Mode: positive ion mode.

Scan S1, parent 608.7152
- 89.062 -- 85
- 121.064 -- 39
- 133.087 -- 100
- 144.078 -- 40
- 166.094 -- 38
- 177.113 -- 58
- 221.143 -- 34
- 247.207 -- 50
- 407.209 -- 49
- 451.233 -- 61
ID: Fragments with one fitting formula: 89.062 C4H9O2+. Formula: undetermined. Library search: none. Retention time: 414 s.

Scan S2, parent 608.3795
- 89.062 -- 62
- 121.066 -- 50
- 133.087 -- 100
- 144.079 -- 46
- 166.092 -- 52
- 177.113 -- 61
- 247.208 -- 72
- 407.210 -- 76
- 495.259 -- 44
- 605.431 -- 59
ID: [M+NH4]+ of C26H54O14; a weak lead is HO-PEG13-OH, OCCOCCOCCOCCOCCOCCOCCOCCOCCOCCOCCOCCOCCO or something close to it. This scan alone may not settle the call. Estimated probability 0.68. Retention time: 415 s.
Peak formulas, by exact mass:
247.208 C17H27O+
177.113 C8H17O4+
133.087 C6H13O3+
121.066 C8H9O+
Chance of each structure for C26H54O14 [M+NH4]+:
HO-PEG13-OH, OCCOCCOCCOCCOCCOCCOCCOCCOCCOCCOCCOCCOCCO 0.21
other 0.79

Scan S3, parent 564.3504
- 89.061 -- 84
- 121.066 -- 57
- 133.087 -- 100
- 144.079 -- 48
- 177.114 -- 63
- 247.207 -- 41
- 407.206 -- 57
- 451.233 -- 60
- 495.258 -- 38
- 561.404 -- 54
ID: Fragments with one fitting formula: 89.061 C4H9O2+. Formula: undetermined. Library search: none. Retention time: 415 s.

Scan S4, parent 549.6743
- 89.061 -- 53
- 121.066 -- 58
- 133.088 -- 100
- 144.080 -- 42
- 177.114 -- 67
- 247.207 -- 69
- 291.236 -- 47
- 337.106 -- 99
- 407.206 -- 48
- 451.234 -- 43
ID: Fragments with one fitting formula: 89.061 C4H9O2+. Formula: undetermined. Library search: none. Retention time: 416 s.

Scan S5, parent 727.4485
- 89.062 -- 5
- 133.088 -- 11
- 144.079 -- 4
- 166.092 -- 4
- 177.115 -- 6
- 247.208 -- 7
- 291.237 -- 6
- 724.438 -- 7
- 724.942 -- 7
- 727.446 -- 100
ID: Fragments with one fitting formula: 89.062 C4H9O2+. Formula: undetermined. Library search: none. Retention time: 418 s.

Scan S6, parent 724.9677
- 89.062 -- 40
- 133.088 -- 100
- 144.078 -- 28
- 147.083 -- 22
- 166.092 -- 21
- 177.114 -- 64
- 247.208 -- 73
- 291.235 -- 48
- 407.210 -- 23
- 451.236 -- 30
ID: Fragments with one fitting formula: 89.062 C4H9O2+. Formula: undetermined. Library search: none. Retention time: 418 s.

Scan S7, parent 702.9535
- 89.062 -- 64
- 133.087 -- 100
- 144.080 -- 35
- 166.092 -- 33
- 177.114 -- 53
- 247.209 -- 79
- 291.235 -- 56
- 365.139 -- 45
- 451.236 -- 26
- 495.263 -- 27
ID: Fragments with one fitting formula: 89.062 C4H9O2+. Formula: undetermined. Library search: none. Retention time: 419 s.

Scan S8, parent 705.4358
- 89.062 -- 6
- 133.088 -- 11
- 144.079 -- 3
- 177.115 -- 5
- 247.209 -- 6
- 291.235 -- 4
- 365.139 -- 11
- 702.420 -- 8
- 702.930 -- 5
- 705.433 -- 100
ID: Fragments with one fitting formula: 89.062 C4H9O2+. Formula: undetermined. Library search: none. Retention time: 419 s.

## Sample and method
Species: Homo sapiens
MS platform: maXis
Study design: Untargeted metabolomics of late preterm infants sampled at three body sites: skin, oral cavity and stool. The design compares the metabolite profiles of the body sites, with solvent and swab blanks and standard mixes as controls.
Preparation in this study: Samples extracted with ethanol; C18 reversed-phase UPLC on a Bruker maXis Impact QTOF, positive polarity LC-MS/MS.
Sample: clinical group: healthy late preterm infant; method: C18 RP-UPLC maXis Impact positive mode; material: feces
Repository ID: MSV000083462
